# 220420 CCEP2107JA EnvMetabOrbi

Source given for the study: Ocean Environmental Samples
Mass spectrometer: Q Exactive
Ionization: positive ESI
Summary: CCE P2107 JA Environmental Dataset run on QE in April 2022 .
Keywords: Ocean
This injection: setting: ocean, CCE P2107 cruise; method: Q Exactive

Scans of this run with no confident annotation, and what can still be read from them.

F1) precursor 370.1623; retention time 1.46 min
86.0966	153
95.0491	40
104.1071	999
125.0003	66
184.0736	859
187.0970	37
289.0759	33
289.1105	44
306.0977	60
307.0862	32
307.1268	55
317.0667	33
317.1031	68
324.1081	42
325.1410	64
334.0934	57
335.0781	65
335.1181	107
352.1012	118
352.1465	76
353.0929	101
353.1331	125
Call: A weak lead: LPC 6:1;O, C14H28NO8P, [M+H]+.
Assigned peaks: 86.0966 C5H12N+; 95.0491 C6H7O+; 104.1071 C5H14NO+; 125.0003 C2H6O4P+; 184.0736 C5H15NO4P+ loss of C9H14O4; 325.1410 C13H26O7P+ loss of CH3NO

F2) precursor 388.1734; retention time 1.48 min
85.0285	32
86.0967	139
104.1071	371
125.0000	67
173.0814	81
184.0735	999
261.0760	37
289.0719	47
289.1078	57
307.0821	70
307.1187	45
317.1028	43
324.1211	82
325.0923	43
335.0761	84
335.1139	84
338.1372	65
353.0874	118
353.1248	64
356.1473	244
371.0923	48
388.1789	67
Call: Likely formula C14H30NO9P ([M+H]+, ion C14H31NO9P+).
Assigned peaks: 86.0967 C5H12N+; 104.1071 C5H14NO+; 125.0000 C2H6O4P+; 173.0814 C8H13O4+; 184.0735 C5H15NO4P+; 324.1211 C12H23NO7P+ loss of C2H8O2; 338.1372 C13H25NO7P+ loss of CH6O2; 356.1473 C13H27NO8P+ loss of CH4O

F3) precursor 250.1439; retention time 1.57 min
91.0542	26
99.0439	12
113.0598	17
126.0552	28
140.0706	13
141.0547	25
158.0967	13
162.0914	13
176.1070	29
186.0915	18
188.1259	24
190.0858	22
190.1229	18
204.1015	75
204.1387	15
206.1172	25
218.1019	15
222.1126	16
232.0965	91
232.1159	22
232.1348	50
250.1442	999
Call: Composition C14H20NO3+; not identified further.
Assigned peaks: 91.0542 C7H7+ loss of C7H13NO3; 99.0439 C5H7O2+ loss of C9H13NO; 113.0598 C6H9O2+ loss of C8H11NO; 126.0552 C6H8NO2+ loss of C8H12O; 140.0706 C7H10NO2+ loss of C7H10O; 141.0547 C7H9O3+ loss of C7H11N; 158.0967 C11H12N+ loss of C3H8O3; 162.0914 C10H12NO+ loss of C4H8O2; 176.1070 C11H14NO+ loss of C3H6O2; 186.0915 C12H12NO+ loss of C2H8O2; 190.0858 C11H12NO2+ loss of C3H8O; 190.1229 C12H16NO+ loss of C2H4O2; 204.1015 C12H14NO2+ loss of C2H6O; 204.1387 C13H18NO+ loss of CH2O2; 206.1172 C12H16NO2+ loss of C2H4O; 222.1126 C12H16NO3+ loss of C2H4; 250.1442 precursor

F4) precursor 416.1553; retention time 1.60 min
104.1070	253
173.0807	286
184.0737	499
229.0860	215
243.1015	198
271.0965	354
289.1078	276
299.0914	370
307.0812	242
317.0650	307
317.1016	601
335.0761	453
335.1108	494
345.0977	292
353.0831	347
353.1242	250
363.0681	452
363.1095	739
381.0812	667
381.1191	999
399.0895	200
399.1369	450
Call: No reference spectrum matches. No confident formula. Precursor loses H2O + NH3 to 381.1191. Small ions: 104.1070 C5H14NO+. Often a marker: 104.1070 (choline); isomers are possible.

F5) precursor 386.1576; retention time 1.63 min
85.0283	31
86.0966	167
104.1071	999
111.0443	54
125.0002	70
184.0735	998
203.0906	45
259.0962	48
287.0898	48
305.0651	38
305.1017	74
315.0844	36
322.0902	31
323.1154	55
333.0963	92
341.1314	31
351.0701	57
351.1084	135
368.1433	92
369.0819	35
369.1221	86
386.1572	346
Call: A weak lead: LPC 6:1;O2, C14H28NO9P, [M+H]+.
Assigned peaks: 86.0966 C5H12N+; 104.1071 C5H14NO+; 111.0443 C6H7O2+; 125.0002 C2H6O4P+; 184.0735 C5H15NO4P+; 287.0898 C9H20O8P+ loss of C5H9NO; 386.1572 precursor

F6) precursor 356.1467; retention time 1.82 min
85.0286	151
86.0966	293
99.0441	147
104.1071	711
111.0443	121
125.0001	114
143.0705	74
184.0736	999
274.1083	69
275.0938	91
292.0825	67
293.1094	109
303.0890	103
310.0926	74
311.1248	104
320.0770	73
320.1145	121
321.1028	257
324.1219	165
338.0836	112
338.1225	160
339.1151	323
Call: A weak lead: LPC 5:1;O, C13H26NO8P, [M+H]+.
Assigned peaks: 85.0286 C4H5O2+; 86.0966 C5H12N+; 99.0441 C5H7O2+; 104.1071 C5H14NO+; 111.0443 C6H7O2+; 125.0001 C2H6O4P+; 143.0705 C7H11O3+; 184.0736 C5H15NO4P+ loss of C8H12O4; 311.1248 C12H24O7P+ loss of CH3NO; 324.1219 C12H23NO7P+ loss of CH4O

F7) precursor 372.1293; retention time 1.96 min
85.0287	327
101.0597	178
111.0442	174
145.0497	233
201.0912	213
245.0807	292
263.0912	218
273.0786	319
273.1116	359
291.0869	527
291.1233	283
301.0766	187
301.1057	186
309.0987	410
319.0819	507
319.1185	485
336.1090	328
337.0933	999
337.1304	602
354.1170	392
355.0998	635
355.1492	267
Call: Composition C16H22NO9+; not identified further.
Assigned peaks: 85.0287 C4H5O2+; 101.0597 C5H9O2+; 111.0442 C6H7O2+; 145.0497 C6H9O4+; 201.0912 C13H13O2+ loss of C3H9NO7; 245.0807 C14H13O4+ loss of C2H9NO5; 263.0912 C14H15O5+ loss of C2H7NO4; 291.0869 C15H15O6+ loss of CH7NO3; 319.0819 C16H15O7+ loss of 2 H2O + NH3; 336.1090 C16H18NO7+ loss of 2 H2O

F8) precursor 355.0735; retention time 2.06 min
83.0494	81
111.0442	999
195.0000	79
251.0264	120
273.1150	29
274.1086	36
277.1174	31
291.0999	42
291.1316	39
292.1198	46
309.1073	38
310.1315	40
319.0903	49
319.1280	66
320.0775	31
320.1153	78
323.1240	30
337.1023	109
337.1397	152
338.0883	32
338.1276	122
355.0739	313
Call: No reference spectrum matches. Formula candidates: C19H16O5P+ 0.25; C20H16ClO4+ 0.09. Small ions: 111.0442 C6H7O2+, 83.0494 C5H7O+.
